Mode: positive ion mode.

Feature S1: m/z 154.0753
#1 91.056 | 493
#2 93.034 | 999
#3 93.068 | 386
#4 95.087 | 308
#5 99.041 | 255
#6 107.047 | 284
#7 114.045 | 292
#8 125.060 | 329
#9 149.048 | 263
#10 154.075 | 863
By mass alone: 125.060 C7H9O2+, 93.034 C6H5O+. Formula: undetermined. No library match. Retention time: 1.4 min.

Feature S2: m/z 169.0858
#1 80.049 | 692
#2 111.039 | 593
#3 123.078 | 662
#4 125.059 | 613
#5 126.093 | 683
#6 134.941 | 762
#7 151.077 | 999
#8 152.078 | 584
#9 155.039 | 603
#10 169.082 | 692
Formula: undetermined. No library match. Retention time: 1.4 min.

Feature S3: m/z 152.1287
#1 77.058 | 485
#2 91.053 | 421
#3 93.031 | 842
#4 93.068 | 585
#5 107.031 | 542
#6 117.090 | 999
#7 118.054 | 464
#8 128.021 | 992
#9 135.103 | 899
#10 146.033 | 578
Tentative composition C6H18NO3+. Some main peaks are unassigned, so the spectrum may be mixed. Retention time: 1.4 min.

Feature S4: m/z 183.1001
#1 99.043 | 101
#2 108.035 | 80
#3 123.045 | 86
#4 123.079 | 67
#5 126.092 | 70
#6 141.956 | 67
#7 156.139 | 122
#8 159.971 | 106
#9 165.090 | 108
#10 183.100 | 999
Tentative composition C8H16NaO3+. Retention time: 1.4 min.

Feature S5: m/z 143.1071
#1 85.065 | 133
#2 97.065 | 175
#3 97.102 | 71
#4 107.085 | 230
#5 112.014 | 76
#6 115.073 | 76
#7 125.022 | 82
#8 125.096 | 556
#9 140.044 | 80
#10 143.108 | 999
Ion C8H15O2+, likely [M+H]+ of C8H14O2; structure open. Estimated probability 0.82. Retention time: 1.4 min.
Ranked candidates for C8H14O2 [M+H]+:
29% CCCC1CCCC(=O)O1
15% 4,6-dimethyloxepan-2-one, CC1COC(=O)CC(C)C1
8% 7-ethyloxepan-2-one, CCC1CCCCC(=O)O1
4% gamma-Octanolactone, CCCCC1CCC(=O)O1
44% other
Peak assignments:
85.065 = C5H9O+ (loss of C3H6O)
97.065 = C6H9O+ (loss of C2H6O)
97.102 = C7H13+ (loss of CH2O2)
107.085 = C8H11+ (loss of 2 H2O)
125.096 = C8H13O+ (loss of H2O)
143.108 = C8H15O2+ precursor

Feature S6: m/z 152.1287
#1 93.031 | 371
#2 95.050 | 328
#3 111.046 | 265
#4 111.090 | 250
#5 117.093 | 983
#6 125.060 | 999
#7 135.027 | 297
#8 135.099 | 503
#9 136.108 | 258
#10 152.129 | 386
Tentative composition C6H18NO3+. This scan alone may not settle the call. Some main peaks are unassigned, so the spectrum may be mixed. Retention time: 1.4 min.

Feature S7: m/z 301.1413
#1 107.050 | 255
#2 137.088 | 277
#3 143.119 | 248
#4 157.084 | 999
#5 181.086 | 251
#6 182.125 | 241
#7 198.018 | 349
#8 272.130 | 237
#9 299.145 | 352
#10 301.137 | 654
By mass alone: 143.119 C7H15N2O+, 107.050 C7H7O+. Formula: undetermined. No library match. Retention time: 1.4 min.

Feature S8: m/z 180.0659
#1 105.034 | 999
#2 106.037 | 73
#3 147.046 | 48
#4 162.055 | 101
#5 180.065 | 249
Likely Hippuric acid, O=C(O)CNC(=O)c1ccccc1 (C9H9NO3, [M+H]+). Class: Benzene and substituted derivatives. This scan alone may not settle the call. Estimated probability 0.87. Retention time: 1.5 min.
Ranked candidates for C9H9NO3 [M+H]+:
87% Hippuric acid, O=C(O)CNC(=O)c1ccccc1
13% other
Peak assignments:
105.034 = C7H5O+ benzoyl
162.055 = C9H8NO2+ (loss of H2O)
180.065 = C9H10NO3+ precursor

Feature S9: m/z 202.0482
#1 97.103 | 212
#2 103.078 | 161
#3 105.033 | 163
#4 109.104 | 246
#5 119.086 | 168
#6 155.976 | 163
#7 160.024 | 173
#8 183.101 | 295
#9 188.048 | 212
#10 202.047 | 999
Ion formula C9H9NNaO3+; adduct and structure open. This ion alone may not settle the call. Some main peaks are unassigned, so the spectrum may be mixed. Retention time: 1.5 min.

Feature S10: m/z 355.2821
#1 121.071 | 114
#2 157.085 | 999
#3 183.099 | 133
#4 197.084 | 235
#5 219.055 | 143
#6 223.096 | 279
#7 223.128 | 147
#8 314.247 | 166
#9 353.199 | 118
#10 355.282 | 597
Formula: undetermined. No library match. Retention time: 1.5 min.

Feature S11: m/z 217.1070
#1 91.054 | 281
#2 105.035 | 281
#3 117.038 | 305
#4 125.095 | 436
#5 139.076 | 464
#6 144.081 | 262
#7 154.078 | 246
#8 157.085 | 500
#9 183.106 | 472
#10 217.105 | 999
Precursor loses C2H4O2 to 157.085. By mass alone: 144.081 C10H10N+. Formula: undetermined. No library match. Retention time: 1.5 min.

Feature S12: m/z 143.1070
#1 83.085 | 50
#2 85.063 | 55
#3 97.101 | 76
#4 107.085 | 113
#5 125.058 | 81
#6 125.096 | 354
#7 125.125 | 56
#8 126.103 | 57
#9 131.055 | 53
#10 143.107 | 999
[M+H]+ of C8H14O2; a weak lead is gamma-Octanolactone, CCCCC1CCC(=O)O1 or something close to it. Class: Lactones. Estimated probability 0.52. Retention time: 1.5 min.
Ranked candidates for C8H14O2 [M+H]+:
24% gamma-Octanolactone, CCCCC1CCC(=O)O1
16% CCCC1CCCC(=O)O1
10% 4-butyl-2-methylidene-1,3-dioxolane, C=C1OCC(CCCC)O1
50% other
Peak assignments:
83.085 = C6H11+ (loss of C2H4O2)
97.101 = C7H13+ (loss of CH2O2)
107.085 = C8H11+ (loss of 2 H2O)
125.096 = C8H13O+ (loss of H2O)
143.107 = C8H15O2+ precursor

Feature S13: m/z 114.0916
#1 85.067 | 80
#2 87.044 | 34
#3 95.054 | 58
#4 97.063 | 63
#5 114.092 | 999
Ion formula C6H12NO+; adduct and structure open. Retention time: 1.5 min.

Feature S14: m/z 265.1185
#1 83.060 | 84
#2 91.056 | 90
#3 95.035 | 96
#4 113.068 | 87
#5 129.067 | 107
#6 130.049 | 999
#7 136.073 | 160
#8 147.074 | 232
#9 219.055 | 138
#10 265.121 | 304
Tentatively Phenylacetylglutamine, NC(=O)CCC(NC(=O)Cc1ccccc1)C(=O)O (C13H16N2O4, [M+H]+). Class: Carboxylic acids and derivatives. Estimated probability 0.56. Retention time: 1.5 min.
Ranked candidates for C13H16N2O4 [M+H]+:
56% Phenylacetylglutamine, NC(=O)CCC(NC(=O)Cc1ccccc1)C(=O)O
44% other
Peak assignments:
83.060 = C4H7N2+
95.035 = C2H7O4+
130.049 = C5H8NO3+
265.121 = C13H17N2O4+ precursor

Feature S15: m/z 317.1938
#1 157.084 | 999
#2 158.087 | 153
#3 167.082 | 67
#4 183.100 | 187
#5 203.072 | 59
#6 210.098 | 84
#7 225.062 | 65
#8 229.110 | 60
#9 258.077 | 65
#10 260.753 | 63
Tentative composition C14H30NaO6+. Estimated probability 0.58. Retention time: 1.5 min.
Peak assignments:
157.084 = C6H14NaO3+
183.100 = C8H16NaO3+

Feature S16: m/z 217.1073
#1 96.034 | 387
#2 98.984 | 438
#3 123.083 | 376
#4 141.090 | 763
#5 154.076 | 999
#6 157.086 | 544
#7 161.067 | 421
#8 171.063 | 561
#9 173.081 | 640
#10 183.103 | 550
Precursor loses C2H4O2 to 157.086. By mass alone: 157.086 C8H13O3+. Formula: undetermined. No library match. Retention time: 1.5 min.

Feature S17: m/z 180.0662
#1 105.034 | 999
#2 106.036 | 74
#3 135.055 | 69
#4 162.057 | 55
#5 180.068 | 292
Tentative composition C9H10NO3+. This scan alone may not settle the call. Estimated probability 0.89. Retention time: 1.5 min.
Peak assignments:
105.034 = C7H5O+ (loss of C2H5NO2)

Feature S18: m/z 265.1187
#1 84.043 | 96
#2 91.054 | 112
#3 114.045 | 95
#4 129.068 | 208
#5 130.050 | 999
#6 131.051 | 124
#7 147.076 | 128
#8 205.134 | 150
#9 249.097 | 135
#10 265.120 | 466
Tentatively Phenylacetylglutamine, NC(=O)CCC(NC(=O)Cc1ccccc1)C(=O)O (C13H16N2O4, [M+H]+). Estimated probability 0.56. Retention time: 1.5 min.
Ranked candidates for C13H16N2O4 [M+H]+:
56% Phenylacetylglutamine, NC(=O)CCC(NC(=O)Cc1ccccc1)C(=O)O
44% other
Peak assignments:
91.054 = C7H7+
130.050 = C5H8NO3+
147.076 = C5H11N2O3+
265.120 = C13H17N2O4+ precursor

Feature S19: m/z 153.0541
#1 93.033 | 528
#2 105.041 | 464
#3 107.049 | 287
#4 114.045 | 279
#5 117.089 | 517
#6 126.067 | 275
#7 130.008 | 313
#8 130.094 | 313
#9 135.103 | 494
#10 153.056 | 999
Tentative composition C8H9O3+. Some main peaks are unassigned, so the spectrum may be mixed. Retention time: 1.5 min.

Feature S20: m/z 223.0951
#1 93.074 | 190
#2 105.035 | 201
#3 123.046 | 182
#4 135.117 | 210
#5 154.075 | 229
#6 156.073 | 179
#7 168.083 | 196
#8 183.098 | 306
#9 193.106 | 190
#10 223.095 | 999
Tentative composition C10H16NaO4+. This scan alone may not settle the call. Some main peaks are unassigned, so the spectrum may be mixed. Retention time: 1.5 min.

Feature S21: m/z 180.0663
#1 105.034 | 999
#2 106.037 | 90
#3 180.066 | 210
Tentative composition C9H10NO3+. This scan alone may not settle the call. Estimated probability 0.87. Retention time: 1.5 min.
Peak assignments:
105.034 = C7H5O+ (loss of C2H5NO2)
180.066 = C9H10NO3+ precursor

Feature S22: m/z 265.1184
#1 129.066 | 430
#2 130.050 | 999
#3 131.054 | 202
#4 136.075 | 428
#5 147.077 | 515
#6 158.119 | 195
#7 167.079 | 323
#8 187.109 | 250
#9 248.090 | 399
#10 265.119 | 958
Ion formula C13H17N2O4+; adduct and structure open. This scan alone may not settle the call. Retention time: 1.5 min.

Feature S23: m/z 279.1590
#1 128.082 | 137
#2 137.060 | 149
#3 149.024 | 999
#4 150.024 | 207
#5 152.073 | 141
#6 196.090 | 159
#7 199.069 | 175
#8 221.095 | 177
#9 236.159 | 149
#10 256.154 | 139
Ion C16H23O4+, likely [M+H]+ of C16H22O4; structure open. Some main peaks are unassigned, so the spectrum may be mixed. Retention time: 1.5 min.

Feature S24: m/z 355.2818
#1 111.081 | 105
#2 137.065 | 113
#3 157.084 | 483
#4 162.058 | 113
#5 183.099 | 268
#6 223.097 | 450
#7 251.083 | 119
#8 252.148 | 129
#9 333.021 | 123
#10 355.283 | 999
By mass alone: 111.081 C7H11O+. Formula: undetermined. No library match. Retention time: 1.5 min.

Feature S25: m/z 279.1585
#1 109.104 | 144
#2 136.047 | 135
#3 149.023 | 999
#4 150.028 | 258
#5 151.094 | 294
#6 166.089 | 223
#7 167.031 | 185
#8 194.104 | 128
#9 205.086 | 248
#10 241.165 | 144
Tentative composition C16H23O4+. Some main peaks are unassigned, so the spectrum may be mixed. Retention time: 1.6 min.

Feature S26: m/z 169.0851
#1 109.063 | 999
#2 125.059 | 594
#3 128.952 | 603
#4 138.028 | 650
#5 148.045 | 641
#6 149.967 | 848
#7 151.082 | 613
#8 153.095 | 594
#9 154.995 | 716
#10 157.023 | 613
Precursor loses C2H4O2 to 109.063. Formula: undetermined. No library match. Retention time: 1.6 min.

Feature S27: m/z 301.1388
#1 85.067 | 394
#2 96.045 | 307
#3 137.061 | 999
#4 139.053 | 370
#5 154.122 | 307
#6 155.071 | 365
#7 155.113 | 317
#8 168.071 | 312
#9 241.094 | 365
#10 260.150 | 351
By mass alone: 137.061 C8H9O2+, 96.045 C5H6NO+. Formula: undetermined. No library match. Retention time: 1.6 min.

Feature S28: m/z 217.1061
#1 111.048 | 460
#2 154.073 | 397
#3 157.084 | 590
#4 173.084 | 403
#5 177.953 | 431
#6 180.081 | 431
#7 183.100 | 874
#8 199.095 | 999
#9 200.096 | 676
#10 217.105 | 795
Precursor loses H2O to 199.095, C2H4O2 to 157.084. Formula: undetermined. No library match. Retention time: 1.6 min.

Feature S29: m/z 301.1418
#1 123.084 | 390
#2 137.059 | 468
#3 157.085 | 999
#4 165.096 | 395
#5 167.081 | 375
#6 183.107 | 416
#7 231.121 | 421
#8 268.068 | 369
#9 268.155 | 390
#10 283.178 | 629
Formula: undetermined. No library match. Retention time: 1.6 min.

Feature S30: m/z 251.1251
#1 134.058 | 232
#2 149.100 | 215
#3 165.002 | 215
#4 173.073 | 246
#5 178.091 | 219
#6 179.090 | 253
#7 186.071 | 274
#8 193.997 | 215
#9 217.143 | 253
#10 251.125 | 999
Formula: undetermined. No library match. Retention time: 1.6 min.

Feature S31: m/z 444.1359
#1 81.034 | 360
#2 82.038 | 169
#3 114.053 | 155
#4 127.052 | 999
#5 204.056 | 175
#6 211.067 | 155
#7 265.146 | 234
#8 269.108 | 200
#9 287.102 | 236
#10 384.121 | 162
Tentative composition C16H22N5O10+. Estimated probability 0.57. Retention time: 1.6 min.
Peak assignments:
81.034 = C5H5O+
211.067 = C4H11N4O6+
269.108 = C7H17N4O7+
287.102 = C15H15N2O4+

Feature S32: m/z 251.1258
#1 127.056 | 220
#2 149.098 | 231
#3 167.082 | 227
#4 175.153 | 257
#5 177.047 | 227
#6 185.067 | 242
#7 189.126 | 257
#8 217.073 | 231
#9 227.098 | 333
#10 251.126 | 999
Tentative composition C12H20NaO4+. Some main peaks are unassigned, so the spectrum may be mixed. Retention time: 1.6 min.

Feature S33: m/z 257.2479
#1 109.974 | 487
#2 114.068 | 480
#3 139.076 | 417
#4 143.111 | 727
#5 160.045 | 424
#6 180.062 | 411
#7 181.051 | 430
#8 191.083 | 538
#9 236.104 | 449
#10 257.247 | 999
Tentative composition C16H33O2+. Some main peaks are unassigned, so the spectrum may be mixed. Retention time: 1.7 min.

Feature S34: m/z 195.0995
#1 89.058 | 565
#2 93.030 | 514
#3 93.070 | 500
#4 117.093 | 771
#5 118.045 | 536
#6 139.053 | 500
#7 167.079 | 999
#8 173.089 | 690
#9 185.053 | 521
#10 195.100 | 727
Tentative composition C9H16NaO3+. This ion alone may not settle the call. Some main peaks are unassigned, so the spectrum may be mixed. Retention time: 1.7 min.

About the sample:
Listed for the study as a whole: Homo sapiens, environmental samples
Acquired on: maXis
Preparation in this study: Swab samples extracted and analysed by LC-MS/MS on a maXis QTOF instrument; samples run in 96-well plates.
This injection: material: house floor surface
Dataset: Amazon skin and environmental samples
MassIVE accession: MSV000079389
